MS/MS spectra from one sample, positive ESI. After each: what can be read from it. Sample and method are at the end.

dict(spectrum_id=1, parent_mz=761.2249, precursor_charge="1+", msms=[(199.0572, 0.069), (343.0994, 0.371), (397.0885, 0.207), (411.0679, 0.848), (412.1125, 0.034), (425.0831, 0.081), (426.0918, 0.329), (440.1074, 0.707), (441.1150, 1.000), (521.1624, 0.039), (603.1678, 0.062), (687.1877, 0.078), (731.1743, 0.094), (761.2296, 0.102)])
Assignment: Tentatively COC(=O)CC(C)(O)CC(=O)OCC1OC(Oc2c(-c3ccc(OC)c(OC)c3)oc3c(OC)c(OC)c(OC)c(OC)c3c2=O)C(O)C(O)C1O or a related isomer (C34H42O18, [M+Na]+). (p = 0.51). Elutes at 301 s.
Candidates for C34H42O18 [M+Na]+, with the chance of each: 0.19 COC(=O)CC(C)(O)CC(=O)OCC1OC(Oc2c(-c3ccc(OC)c(OC)c3)oc3c(OC)c(OC)c(OC)c(OC)c3c2=O)C(O)C(O)C1O; 0.10 COC(=O)CC(C)(O)CC(=O)OC1C(CO)OC(Oc2c(-c3ccc(OC)c(OC)c3)oc3c(OC)c(OC)c(OC)c(OC)c3c2=O)C(O)C1O; 0.71 none of these
Annotated peaks: 199.0572 = C7H12NaO5+; 343.0994 = C13H20NaO9+; 397.0885 = C19H18NaO8+; 411.0679 = C19H16NaO9+; 425.0831 = C20H18NaO9+; 426.0918 = C20H19NaO9+•; 440.1074 = C21H21NaO9+•; 441.1150 = C21H22NaO9+; 603.1678 = C27H32NaO14+; 687.1877 = C31H36NaO16+; 761.2296 = precursor

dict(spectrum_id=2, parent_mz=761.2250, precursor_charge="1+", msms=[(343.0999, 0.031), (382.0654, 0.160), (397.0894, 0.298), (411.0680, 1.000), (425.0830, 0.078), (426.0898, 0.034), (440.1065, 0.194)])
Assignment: Tentatively COC(=O)CC(C)(O)CC(=O)OCC1OC(Oc2c(-c3ccc(OC)c(OC)c3)oc3c(OC)c(OC)c(OC)c(OC)c3c2=O)C(O)C(O)C1O or a related isomer (C34H42O18, [M+Na]+). (p = 0.51). Elutes at 301 s.
Annotated peaks: 382.0654 = C18H15NaO8+•; 397.0894 = C19H18NaO8+; 411.0680 = C19H16NaO9+; 425.0830 = C20H18NaO9+; 440.1065 = C21H21NaO9+•

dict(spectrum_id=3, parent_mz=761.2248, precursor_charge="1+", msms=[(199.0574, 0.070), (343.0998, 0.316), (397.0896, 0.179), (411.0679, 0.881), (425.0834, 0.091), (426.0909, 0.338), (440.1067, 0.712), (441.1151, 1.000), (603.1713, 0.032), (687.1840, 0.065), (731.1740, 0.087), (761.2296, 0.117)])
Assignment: Tentatively COC(=O)CC(C)(O)CC(=O)OCC1OC(Oc2c(-c3ccc(OC)c(OC)c3)oc3c(OC)c(OC)c(OC)c(OC)c3c2=O)C(O)C(O)C1O or a related isomer (C34H42O18, [M+Na]+). (p = 0.51). Elutes at 302 s.
Candidates for C34H42O18 [M+Na]+, with the chance of each: 0.19 COC(=O)CC(C)(O)CC(=O)OCC1OC(Oc2c(-c3ccc(OC)c(OC)c3)oc3c(OC)c(OC)c(OC)c(OC)c3c2=O)C(O)C(O)C1O; 0.10 COC(=O)CC(C)(O)CC(=O)OC1C(CO)OC(Oc2c(-c3ccc(OC)c(OC)c3)oc3c(OC)c(OC)c(OC)c(OC)c3c2=O)C(O)C1O; 0.71 none of these
Annotated peaks: 199.0574 = C7H12NaO5+; 343.0998 = C13H20NaO9+; 397.0896 = C19H18NaO8+; 411.0679 = C19H16NaO9+; 425.0834 = C20H18NaO9+; 426.0909 = C20H19NaO9+•; 440.1067 = C21H21NaO9+•; 441.1151 = C21H22NaO9+; 761.2296 = precursor

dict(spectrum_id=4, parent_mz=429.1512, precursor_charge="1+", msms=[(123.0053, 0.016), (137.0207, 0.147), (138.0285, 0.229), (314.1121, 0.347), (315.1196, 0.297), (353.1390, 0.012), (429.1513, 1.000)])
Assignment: Best ion formula, uncertain: C21H26NaO8+. (p = 0.64). Elutes at 324 s.
Annotated peaks: 123.0053 = C4H4NaO3+; 137.0207 = C5H6NaO3+; 314.1121 = C16H19NaO5+•; 315.1196 = C16H20NaO5+; 429.1513 = precursor

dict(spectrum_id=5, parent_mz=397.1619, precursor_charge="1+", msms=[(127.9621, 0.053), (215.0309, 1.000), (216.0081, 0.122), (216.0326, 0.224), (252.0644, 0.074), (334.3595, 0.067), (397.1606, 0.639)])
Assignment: Tentatively CC(=CCc1c(O)c(C)c2c(c1O)C(=O)OC2)CCC=C(C)CCC(=O)O (C21H26O6, [M+Na]+). Class: Prenol lipids. (p = 0.69). Elutes at 353 s.
Candidates for C21H26O6 [M+Na]+, with the chance of each: 0.69 CC(=CCc1c(O)c(C)c2c(c1O)C(=O)OC2)CCC=C(C)CCC(=O)O; 0.31 none of these
Annotated peaks: 215.0309 = C10H8NaO4+; 397.1606 = precursor

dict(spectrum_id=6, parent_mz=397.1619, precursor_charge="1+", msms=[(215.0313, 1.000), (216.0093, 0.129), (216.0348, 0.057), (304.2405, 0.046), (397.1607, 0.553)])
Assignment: Likely CC(=CCc1c(O)c(C)c2c(c1O)C(=O)OC2)CCC=C(C)CCC(=O)O (C21H26O6, [M+Na]+). Class: Prenol lipids. (p = 0.70). Elutes at 350 s.
Candidates for C21H26O6 [M+Na]+, with the chance of each: 0.70 CC(=CCc1c(O)c(C)c2c(c1O)C(=O)OC2)CCC=C(C)CCC(=O)O; 0.30 none of these
Annotated peaks: 215.0313 = C10H8NaO4+; 397.1607 = precursor

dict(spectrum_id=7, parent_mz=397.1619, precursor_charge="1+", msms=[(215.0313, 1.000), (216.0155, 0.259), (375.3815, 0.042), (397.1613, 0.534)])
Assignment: Best ion formula, uncertain: C21H26NaO6+. (p = 0.87). Elutes at 351 s.
Annotated peaks: 215.0313 = C10H8NaO4+; 397.1613 = precursor

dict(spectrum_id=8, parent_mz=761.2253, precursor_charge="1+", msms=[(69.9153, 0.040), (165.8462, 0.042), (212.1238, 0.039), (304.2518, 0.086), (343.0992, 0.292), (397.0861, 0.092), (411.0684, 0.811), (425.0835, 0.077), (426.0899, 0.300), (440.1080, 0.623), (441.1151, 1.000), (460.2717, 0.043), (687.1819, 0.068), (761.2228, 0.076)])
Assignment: Tentatively COC(=O)CC(C)(O)CC(=O)OCC1OC(Oc2c(-c3ccc(OC)c(OC)c3)oc3c(OC)c(OC)c(OC)c(OC)c3c2=O)C(O)C(O)C1O or a related isomer (C34H42O18, [M+Na]+). (p = 0.51). Elutes at 303 s.
Candidates for C34H42O18 [M+Na]+, with the chance of each: 0.19 COC(=O)CC(C)(O)CC(=O)OCC1OC(Oc2c(-c3ccc(OC)c(OC)c3)oc3c(OC)c(OC)c(OC)c(OC)c3c2=O)C(O)C(O)C1O; 0.10 COC(=O)CC(C)(O)CC(=O)OC1C(CO)OC(Oc2c(-c3ccc(OC)c(OC)c3)oc3c(OC)c(OC)c(OC)c(OC)c3c2=O)C(O)C1O; 0.71 none of these
Annotated peaks: 343.0992 = C13H20NaO9+; 411.0684 = C19H16NaO9+; 425.0835 = C20H18NaO9+; 440.1080 = C21H21NaO9+•; 441.1151 = C21H22NaO9+; 761.2228 = precursor

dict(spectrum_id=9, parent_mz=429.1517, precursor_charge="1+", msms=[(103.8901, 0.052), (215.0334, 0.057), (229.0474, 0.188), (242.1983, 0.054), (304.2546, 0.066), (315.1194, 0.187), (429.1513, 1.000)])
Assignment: Likely formula C21H26O8 ([M+Na]+, ion C21H26NaO8+). This ion alone may not settle the call. (p = 0.85). Elutes at 338 s.
Annotated peaks: 215.0334 = C12H7O4+; 229.0474 = C11H10NaO4+; 315.1194 = C16H20NaO5+; 429.1513 = precursor

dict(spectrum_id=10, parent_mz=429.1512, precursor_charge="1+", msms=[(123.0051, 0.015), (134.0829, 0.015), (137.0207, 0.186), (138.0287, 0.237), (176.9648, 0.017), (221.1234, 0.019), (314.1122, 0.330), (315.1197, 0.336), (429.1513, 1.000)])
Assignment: Best ion formula, uncertain: C21H26NaO8+. (p = 0.64). Elutes at 326 s.
Annotated peaks: 123.0051 = C4H4NaO3+; 137.0207 = C5H6NaO3+; 176.9648 = C2H2NaO8+; 314.1122 = C16H19NaO5+•; 315.1197 = C16H20NaO5+; 429.1513 = precursor

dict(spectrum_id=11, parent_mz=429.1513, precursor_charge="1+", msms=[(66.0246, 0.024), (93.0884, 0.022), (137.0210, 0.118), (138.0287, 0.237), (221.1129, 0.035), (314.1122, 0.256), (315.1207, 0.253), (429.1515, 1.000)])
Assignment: Best ion formula, uncertain: C21H26NaO8+. (p = 0.64). Elutes at 328 s.
Annotated peaks: 137.0210 = C5H6NaO3+; 314.1122 = C16H19NaO5+•; 315.1207 = C16H20NaO5+; 429.1515 = precursor

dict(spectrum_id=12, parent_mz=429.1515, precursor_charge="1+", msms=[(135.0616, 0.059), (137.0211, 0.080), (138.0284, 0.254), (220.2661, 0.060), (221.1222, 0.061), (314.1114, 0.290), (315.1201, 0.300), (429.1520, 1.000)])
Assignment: Best ion formula, uncertain: C21H26NaO8+. (p = 0.64). Elutes at 329 s.
Annotated peaks: 137.0211 = C5H6NaO3+; 314.1114 = C16H19NaO5+•; 315.1201 = C16H20NaO5+; 429.1520 = precursor

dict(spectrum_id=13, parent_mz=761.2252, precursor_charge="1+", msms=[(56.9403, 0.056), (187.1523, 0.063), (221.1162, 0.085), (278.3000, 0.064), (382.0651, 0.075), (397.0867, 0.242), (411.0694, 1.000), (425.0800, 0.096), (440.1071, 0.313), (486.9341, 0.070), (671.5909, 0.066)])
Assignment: Tentatively COC(=O)CC(C)(O)CC(=O)OCC1OC(Oc2c(-c3ccc(OC)c(OC)c3)oc3c(OC)c(OC)c(OC)c(OC)c3c2=O)C(O)C(O)C1O or a related isomer (C34H42O18, [M+Na]+). (p = 0.51). Elutes at 303 s.
Annotated peaks: 221.1162 = C13H17O3+; 411.0694 = C19H16NaO9+; 440.1071 = C21H21NaO9+•

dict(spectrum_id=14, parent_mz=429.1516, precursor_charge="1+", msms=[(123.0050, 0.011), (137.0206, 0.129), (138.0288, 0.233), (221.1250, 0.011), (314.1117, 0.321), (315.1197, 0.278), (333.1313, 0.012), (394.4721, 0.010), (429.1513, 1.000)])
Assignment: Best ion formula, uncertain: C21H26NaO8+. (p = 0.64). Elutes at 322 s.
Annotated peaks: 137.0206 = C5H6NaO3+; 314.1117 = C16H19NaO5+•; 315.1197 = C16H20NaO5+; 429.1513 = precursor

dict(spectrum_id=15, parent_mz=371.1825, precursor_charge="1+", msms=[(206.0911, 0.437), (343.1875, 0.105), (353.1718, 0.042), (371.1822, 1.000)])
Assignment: Likely formula C20H28O5 ([M+Na]+, ion C20H28NaO5+). This ion alone may not settle the call. (p = 0.79). Elutes at 201 s.
Annotated peaks: 343.1875 = C19H28NaO4+; 353.1718 = C20H26NaO4+; 371.1822 = precursor

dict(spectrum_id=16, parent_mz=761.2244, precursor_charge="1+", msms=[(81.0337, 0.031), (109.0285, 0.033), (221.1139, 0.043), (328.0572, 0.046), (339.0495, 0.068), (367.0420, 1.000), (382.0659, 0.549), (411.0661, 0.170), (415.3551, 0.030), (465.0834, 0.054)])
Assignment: Tentatively COC(=O)CC(C)(O)CC(=O)OCC1OC(Oc2c(-c3ccc(OC)c(OC)c3)oc3c(OC)c(OC)c(OC)c(OC)c3c2=O)C(O)C(O)C1O or a related isomer (C34H42O18, [M+Na]+). A better scan would help confirm this. (p = 0.50). Elutes at 299 s.
Candidates for C34H42O18 [M+Na]+, with the chance of each: 0.17 COC(=O)CC(C)(O)CC(=O)OCC1OC(Oc2c(-c3ccc(OC)c(OC)c3)oc3c(OC)c(OC)c(OC)c(OC)c3c2=O)C(O)C(O)C1O; 0.09 COC(=O)CC(C)(O)CC(=O)OC1C(CO)OC(Oc2c(-c3ccc(OC)c(OC)c3)oc3c(OC)c(OC)c(OC)c(OC)c3c2=O)C(O)C1O; 0.74 none of these
Annotated peaks: 221.1139 = C11H18NaO3+; 339.0495 = C18H11O7+; 367.0420 = C17H12NaO8+; 382.0659 = C18H15NaO8+•; 465.0834 = C15H22NaO15+

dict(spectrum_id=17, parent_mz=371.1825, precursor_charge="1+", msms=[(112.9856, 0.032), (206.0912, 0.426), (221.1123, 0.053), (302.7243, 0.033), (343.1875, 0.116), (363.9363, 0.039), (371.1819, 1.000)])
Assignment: Likely formula C20H28O5 ([M+Na]+, ion C20H28NaO5+). This ion alone may not settle the call. (p = 0.86). Elutes at 198 s.
Annotated peaks: 343.1875 = C19H28NaO4+; 371.1819 = precursor

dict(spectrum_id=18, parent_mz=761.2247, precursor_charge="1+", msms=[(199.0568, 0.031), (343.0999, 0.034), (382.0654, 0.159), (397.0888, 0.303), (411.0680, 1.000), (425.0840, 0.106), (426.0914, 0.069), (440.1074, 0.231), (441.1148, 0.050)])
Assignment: Tentatively COC(=O)CC(C)(O)CC(=O)OCC1OC(Oc2c(-c3ccc(OC)c(OC)c3)oc3c(OC)c(OC)c(OC)c(OC)c3c2=O)C(O)C(O)C1O or a related isomer (C34H42O18, [M+Na]+). (p = 0.51). Elutes at 300 s.
Annotated peaks: 382.0654 = C18H15NaO8+•; 397.0888 = C19H18NaO8+; 411.0680 = C19H16NaO9+; 425.0840 = C20H18NaO9+; 440.1074 = C21H21NaO9+•; 441.1148 = C21H22NaO9+

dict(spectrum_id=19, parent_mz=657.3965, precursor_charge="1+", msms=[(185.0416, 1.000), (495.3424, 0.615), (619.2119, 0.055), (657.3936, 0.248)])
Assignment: Likely formula C36H58O9 ([M+Na]+, ion C36H58NaO9+). Class: Prenol lipids. (p = 0.71). Elutes at 331 s.
Annotated peaks: 185.0416 = C6H10NaO5+; 657.3936 = precursor

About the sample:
Preparation in this study: LC-accurate mass MS/MS in positive ESI mode with a PFP column; mixtures of compound standards.
Run type: standard
Method: positive ESI, PFP column
Material: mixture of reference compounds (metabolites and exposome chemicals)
Data set: 2022 CASMI Contest - Raw Data
Accession: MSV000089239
